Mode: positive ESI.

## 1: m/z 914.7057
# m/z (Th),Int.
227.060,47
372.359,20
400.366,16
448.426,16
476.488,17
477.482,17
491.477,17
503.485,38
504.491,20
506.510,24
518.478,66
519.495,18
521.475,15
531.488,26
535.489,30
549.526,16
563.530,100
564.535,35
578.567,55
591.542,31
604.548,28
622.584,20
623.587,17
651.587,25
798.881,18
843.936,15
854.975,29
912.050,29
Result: Tentative composition C48H98NO14+. What was isolated is the M+2 isotope of that ion. Retention time: 11.6 min.

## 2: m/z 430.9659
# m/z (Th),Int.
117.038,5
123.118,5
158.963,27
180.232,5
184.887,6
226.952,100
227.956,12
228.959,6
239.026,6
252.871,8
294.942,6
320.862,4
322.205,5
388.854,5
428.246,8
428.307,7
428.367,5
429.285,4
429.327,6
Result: Reads as inorganic or metal-containing ion. This scan alone may not settle the call. (p = 0.68). Retention time: 11.0 min.

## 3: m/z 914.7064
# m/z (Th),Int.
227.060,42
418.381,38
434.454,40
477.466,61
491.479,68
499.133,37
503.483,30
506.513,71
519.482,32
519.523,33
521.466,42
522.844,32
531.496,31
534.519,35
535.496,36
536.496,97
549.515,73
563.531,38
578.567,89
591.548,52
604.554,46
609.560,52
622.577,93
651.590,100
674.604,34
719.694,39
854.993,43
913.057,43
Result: Tentative composition C48H98NO14+. What was isolated is the M+2 isotope of that ion. Retention time: 11.6 min.

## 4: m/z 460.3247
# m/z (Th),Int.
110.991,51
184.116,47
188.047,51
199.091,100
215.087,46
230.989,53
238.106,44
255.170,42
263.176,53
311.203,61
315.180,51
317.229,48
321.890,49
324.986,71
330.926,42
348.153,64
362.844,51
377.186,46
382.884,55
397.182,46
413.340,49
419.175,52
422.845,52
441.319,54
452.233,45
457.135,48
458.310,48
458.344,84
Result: Tentative composition C22H47NNaO7+. This ion alone may not settle the call. Some main peaks are unassigned, so the spectrum may be mixed. Retention time: 6.2 min.

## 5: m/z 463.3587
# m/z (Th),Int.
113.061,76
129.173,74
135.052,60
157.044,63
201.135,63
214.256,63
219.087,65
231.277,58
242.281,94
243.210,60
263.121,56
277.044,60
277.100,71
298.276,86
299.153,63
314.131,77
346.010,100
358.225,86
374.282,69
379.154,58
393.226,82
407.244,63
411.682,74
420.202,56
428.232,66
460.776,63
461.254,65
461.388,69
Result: Tentative composition C30H48NaO2+. This ion alone may not settle the call. Retention time: 9.6 min.

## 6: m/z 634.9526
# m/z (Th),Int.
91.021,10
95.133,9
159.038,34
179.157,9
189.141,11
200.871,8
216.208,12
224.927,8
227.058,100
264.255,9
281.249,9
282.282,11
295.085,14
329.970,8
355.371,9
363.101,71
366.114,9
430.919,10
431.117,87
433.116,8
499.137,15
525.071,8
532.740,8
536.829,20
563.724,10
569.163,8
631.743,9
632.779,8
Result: Reads as inorganic or metal-containing ion. This scan alone may not settle the call. (p = 0.51). Retention time: 12.1 min.

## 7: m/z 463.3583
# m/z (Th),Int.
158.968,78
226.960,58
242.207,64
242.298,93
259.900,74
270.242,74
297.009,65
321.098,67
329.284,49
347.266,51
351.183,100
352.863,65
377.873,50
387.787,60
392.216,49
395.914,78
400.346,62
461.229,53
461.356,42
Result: Tentative composition C30H48NaO2+. This ion alone may not settle the call. Retention time: 9.6 min.

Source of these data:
Organism or sample type: Cyanobacteria
Acquired on: maXis
Preparation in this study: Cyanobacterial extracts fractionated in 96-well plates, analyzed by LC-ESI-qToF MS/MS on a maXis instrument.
Method: LC-ESI-qToF MS/MS, maXis
Data set: Cyanobacteria
